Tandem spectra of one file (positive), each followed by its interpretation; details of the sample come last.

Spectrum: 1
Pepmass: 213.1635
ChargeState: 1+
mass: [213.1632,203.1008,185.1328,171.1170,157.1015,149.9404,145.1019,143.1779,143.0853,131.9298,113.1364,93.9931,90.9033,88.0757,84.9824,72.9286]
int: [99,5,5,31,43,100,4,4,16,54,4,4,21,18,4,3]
Composition C16H21+; not identified further. Another ion of the same compound would help confirm this. Much of the strong signal is not assigned to this ion. RT 6.4 min.

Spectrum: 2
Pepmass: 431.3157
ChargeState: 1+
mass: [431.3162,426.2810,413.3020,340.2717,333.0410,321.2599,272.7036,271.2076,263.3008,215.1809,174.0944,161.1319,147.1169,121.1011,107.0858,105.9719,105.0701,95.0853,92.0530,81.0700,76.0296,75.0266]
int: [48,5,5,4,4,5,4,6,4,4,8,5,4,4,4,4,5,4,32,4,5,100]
Tentative composition C27H43O4+. A better scan would help confirm this. Much of the strong signal is not assigned to this ion. RT 5.9 min.

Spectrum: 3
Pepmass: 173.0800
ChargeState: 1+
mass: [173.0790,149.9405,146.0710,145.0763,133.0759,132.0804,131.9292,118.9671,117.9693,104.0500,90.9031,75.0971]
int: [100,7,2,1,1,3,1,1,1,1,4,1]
Small ions: 146.0710 C8H8N3+, 104.0500 C7H6N+. RT 11.8 min.

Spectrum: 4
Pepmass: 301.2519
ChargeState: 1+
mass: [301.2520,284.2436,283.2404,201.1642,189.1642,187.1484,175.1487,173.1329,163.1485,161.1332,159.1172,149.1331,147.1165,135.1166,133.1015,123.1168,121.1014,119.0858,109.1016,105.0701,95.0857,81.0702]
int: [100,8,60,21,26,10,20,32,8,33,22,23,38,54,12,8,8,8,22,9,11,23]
Composition C21H33O+; not identified further. RT 6.6 min.
Peak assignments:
  81.0702 = C6H9+
  95.0857 = C7H11+
  105.0701 = C8H9+ loss of C13H24O
  109.1016 = C8H13+ loss of C13H20O
  119.0858 = C9H11+ loss of C12H22O
  121.1014 = C9H13+ loss of C12H20O
  123.1168 = C9H15+ loss of C12H18O
  133.1015 = C10H13+ loss of C11H20O
  135.1166 = C10H15+ loss of C11H18O
  147.1165 = C11H15+ loss of C10H18O
  149.1331 = C11H17+ loss of C10H16O
  159.1172 = C12H15+ loss of C9H18O
  161.1332 = C12H17+ loss of C9H16O
  163.1485 = C12H19+ loss of C9H14O
  173.1329 = C13H17+ loss of C8H16O
  175.1487 = C13H19+ loss of C8H14O
  187.1484 = C14H19+ loss of C7H14O
  189.1642 = C14H21+ loss of C7H12O
  201.1642 = C15H21+ loss of C6H12O
  301.2520 = precursor

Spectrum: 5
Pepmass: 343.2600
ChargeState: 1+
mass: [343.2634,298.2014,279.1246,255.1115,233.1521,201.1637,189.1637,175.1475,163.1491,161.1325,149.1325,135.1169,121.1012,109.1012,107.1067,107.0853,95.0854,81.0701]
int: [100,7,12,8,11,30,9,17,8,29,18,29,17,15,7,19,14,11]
Neutral losses: C2H7N to 298.2014. Small ions: 161.1325 C12H17+, 149.1325 C11H17+, 135.1169 C10H15+, 121.1012 C9H13+, 109.1012 C8H13+, 107.0853 C8H11+, 95.0854 C7H11+, 81.0701 C6H9+. RT 5.2 min.

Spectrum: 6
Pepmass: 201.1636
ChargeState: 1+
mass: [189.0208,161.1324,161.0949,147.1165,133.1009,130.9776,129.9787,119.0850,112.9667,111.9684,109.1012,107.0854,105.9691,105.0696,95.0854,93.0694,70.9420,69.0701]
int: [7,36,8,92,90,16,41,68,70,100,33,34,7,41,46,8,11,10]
Composition C15H21+; not identified further. RT 8.0 min.
Peak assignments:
  69.0701 = C5H9+ loss of C10H12
  93.0694 = C7H9+ loss of C8H12
  95.0854 = C7H11+ loss of C8H10
  105.0696 = C8H9+ loss of C7H12
  107.0854 = C8H11+ loss of C7H10
  109.1012 = C8H13+ loss of C7H8
  119.0850 = C9H11+ loss of C6H10
  133.1009 = C10H13+ loss of C5H8
  147.1165 = C11H15+ loss of C4H6
  161.1324 = C12H17+ loss of C3H4

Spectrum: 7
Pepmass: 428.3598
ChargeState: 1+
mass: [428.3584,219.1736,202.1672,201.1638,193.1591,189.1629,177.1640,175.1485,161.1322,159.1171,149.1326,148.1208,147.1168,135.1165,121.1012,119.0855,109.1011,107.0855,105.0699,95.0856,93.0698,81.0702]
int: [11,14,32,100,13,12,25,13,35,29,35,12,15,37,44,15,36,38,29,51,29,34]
Composition C29H47O2+; not identified further. Class: Prenol lipids. What was isolated is the M+1 isotope of that ion. RT 6.4 min.

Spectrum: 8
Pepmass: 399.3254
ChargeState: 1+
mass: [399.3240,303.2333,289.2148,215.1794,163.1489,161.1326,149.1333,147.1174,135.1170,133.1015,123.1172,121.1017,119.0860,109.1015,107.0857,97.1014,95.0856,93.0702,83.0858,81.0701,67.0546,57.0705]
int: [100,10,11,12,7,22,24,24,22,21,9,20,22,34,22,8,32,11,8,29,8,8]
Ion C27H43O2+, likely [M+H-2H2O]+ of C27H46O4; structure open. RT 6.8 min.
Structure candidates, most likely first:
  3beta,7beta-Dihydroxy-5beta-cholestan-26-oic acid, CC(CCCC(C)C1CCC2C3C(O)CC4CC(O)CCC4(C)C3CCC12C)C(=O)O as [M+H-2H2O]+ 0.20
  3-hydroxy-5-cholestenoic acid, CC(CCCC(C)C1CCC2C3CC=C4CC(O)CCC4(C)C3CCC12C)C(=O)O as [M+H-H2O]+ 0.20
  not listed 0.60
Peak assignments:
  57.0705 = C4H9+
  67.0546 = C5H7+
  81.0701 = C6H9+
  83.0858 = C6H11+
  93.0702 = C7H9+
  95.0856 = C7H11+
  97.1014 = C7H13+
  107.0857 = C8H11+
  109.1015 = C8H13+
  119.0860 = C9H11+
  121.1017 = C9H13+
  123.1172 = C9H15+
  133.1015 = C10H13+
  135.1170 = C10H15+
  147.1174 = C11H15+
  149.1333 = C11H17+
  161.1326 = C12H17+
  163.1489 = C12H19+
  215.1794 = C16H23+ loss of C11H20O2
  289.2148 = C19H29O2+ loss of C8H14
  399.3240 = precursor

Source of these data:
Sample origin: Rattus norvegicus
MS platform: Q Exactive
Setting: site MI
Method: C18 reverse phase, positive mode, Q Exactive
Extract: 50% MeOH
Material: cecum
Data set: CMI - SEED - Cecum Metabolomics
